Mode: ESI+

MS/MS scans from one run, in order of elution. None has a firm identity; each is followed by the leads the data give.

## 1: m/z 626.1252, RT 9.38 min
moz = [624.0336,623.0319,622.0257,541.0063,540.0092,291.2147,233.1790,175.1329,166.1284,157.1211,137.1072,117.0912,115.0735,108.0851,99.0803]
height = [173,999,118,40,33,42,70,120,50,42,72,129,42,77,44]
Fragments with one fitting formula: 137.1072 C8H13N2+, 117.0912 C6H13O2+.

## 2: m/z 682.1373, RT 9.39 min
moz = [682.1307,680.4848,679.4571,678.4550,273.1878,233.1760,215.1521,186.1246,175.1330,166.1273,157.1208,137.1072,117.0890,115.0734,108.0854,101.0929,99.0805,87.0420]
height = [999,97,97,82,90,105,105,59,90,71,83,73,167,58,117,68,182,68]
Fragments with one fitting formula: 137.1072 C8H13N2+, 99.0805 C6H11O+.

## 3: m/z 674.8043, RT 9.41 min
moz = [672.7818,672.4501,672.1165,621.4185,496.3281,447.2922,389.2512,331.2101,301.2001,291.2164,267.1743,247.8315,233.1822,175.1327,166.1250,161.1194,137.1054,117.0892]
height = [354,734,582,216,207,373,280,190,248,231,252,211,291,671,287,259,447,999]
Unknown.

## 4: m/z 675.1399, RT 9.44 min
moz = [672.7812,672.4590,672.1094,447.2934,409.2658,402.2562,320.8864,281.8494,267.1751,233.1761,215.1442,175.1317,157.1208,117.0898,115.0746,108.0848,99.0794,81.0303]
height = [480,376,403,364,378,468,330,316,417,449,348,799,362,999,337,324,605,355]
No confident match or formula.

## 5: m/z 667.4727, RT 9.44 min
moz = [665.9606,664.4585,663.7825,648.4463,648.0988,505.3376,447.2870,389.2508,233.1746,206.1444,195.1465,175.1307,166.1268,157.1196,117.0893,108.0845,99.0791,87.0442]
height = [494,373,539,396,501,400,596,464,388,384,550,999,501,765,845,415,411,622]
Fragments with one fitting formula: 87.0442 C4H7O2+.

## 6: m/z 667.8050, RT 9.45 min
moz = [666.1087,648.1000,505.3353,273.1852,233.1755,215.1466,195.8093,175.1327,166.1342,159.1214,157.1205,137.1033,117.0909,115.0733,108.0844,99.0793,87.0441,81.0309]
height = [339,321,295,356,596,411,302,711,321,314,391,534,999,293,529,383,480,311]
Fragments with one fitting formula: 117.0909 C6H13O2+, 87.0441 C4H7O2+.

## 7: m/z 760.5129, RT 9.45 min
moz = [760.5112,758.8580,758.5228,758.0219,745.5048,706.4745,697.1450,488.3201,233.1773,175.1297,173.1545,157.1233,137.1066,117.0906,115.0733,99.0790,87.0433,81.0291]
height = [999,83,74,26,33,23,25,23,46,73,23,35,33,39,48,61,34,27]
Fragments with one fitting formula: 137.1066 C8H13N2+, 117.0906 C6H13O2+, 87.0433 C4H7O2+.

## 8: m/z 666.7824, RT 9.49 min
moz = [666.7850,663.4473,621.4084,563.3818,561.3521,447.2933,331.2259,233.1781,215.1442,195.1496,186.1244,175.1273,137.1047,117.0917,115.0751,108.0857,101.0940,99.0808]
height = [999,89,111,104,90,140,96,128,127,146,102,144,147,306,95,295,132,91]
Fragments with one fitting formula: 115.0751 C6H11O2+, 99.0808 C6H11O+.

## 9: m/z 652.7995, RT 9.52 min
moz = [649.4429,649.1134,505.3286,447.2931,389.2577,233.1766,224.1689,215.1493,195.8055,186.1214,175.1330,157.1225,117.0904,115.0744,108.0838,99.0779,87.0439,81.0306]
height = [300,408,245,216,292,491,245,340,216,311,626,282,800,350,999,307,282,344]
Fragments with one fitting formula: 157.1225 C9H17O2+, 87.0439 C4H7O2+.

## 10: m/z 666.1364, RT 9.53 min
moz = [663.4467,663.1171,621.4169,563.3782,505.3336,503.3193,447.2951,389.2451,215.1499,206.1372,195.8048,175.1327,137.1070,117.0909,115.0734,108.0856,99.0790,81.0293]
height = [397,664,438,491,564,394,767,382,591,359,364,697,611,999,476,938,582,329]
Fragments with one fitting formula: 137.1070 C8H13N2+, 117.0909 C6H13O2+.

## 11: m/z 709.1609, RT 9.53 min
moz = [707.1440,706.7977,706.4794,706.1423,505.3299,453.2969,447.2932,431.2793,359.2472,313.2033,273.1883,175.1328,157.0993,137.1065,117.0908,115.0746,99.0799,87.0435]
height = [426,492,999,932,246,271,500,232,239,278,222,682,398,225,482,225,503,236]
Fragments with one fitting formula: 137.1065 C8H13N2+, 117.0908 C6H13O2+, 87.0435 C4H7O2+.

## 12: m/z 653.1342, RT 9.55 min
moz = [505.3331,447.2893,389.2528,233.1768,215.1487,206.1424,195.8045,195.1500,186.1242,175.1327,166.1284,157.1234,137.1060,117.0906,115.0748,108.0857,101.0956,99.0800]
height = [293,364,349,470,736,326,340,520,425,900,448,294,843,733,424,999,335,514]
Fragments with one fitting formula: 117.0906 C6H13O2+, 99.0800 C6H11O+.

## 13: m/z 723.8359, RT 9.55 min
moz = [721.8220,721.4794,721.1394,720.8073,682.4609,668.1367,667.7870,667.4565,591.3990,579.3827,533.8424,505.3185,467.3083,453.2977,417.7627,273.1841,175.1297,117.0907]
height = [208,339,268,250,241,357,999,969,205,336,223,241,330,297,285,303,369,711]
Fragments with one fitting formula: 117.0907 C6H13O2+.

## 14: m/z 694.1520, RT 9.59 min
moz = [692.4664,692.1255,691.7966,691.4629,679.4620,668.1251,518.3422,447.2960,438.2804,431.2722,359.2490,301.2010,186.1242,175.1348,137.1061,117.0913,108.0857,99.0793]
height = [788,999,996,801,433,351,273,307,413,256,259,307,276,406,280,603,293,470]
Fragments with one fitting formula: 117.0913 C6H13O2+.

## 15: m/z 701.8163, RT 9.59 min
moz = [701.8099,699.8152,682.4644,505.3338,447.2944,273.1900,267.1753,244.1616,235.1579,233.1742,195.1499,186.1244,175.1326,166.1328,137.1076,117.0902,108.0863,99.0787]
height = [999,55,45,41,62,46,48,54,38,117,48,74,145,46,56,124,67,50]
Fragments with one fitting formula: 166.1328 C9H16N3+, 137.1076 C8H13N2+.

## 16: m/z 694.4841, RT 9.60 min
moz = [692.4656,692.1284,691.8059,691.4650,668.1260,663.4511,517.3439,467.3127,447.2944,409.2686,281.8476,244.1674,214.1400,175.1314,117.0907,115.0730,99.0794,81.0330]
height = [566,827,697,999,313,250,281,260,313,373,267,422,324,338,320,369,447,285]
Fragments with one fitting formula: 117.0907 C6H13O2+.

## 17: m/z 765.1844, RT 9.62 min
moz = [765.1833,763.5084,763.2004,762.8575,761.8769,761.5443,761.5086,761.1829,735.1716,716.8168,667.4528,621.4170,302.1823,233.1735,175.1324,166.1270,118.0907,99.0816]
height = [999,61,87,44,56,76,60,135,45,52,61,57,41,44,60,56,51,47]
Ion formula probably C32H38NaO20+.

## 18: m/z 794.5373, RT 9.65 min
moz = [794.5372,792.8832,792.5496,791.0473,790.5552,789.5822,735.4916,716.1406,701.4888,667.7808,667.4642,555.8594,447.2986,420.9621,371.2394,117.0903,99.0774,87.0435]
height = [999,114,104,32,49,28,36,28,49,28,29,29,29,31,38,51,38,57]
Fragments with one fitting formula: 87.0435 C4H7O2+.

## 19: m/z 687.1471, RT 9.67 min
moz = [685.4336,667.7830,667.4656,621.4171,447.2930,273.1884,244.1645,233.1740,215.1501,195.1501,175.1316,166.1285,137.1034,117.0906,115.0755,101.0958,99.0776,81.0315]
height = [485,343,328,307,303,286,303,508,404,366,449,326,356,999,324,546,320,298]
Fragments with one fitting formula: 117.0906 C6H13O2+, 115.0755 C6H11O2+, 101.0958 C6H13O+.

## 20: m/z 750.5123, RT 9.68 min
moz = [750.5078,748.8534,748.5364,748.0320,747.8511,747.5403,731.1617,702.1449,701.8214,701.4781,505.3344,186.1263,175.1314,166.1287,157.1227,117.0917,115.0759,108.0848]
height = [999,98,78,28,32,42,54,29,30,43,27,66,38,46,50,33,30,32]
Fragments with one fitting formula: 157.1227 C9H17O2+.

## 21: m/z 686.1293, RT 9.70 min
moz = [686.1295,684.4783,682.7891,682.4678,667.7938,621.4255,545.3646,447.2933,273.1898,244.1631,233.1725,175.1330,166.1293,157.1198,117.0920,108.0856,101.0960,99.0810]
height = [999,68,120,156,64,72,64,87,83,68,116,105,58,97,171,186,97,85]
Fragments with one fitting formula: 101.0960 C6H13O+.

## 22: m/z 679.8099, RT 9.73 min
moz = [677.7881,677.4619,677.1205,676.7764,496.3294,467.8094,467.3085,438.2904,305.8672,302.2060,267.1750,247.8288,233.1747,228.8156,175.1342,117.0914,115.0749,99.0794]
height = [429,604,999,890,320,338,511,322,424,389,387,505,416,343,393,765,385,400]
Fragments with one fitting formula: 117.0914 C6H13O2+, 115.0749 C6H11O2+.

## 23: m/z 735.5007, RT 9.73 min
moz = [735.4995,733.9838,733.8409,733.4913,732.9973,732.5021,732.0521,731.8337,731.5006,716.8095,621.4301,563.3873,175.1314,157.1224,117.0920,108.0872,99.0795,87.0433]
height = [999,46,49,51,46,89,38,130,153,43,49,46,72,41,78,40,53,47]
Ion formula probably C42H71O10+. A better scan would help confirm this.

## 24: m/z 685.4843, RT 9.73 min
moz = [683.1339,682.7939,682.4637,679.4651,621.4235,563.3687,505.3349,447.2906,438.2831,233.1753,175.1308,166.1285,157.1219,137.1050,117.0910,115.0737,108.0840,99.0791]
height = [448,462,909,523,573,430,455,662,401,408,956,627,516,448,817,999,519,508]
Fragments with one fitting formula: 157.1219 C9H17O2+, 117.0910 C6H13O2+.

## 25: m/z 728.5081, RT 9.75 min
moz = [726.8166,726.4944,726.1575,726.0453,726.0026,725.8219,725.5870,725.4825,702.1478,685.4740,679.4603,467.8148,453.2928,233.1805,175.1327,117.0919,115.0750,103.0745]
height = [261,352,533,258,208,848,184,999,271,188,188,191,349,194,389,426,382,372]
Fragments with one fitting formula: 115.0750 C6H11O2+.
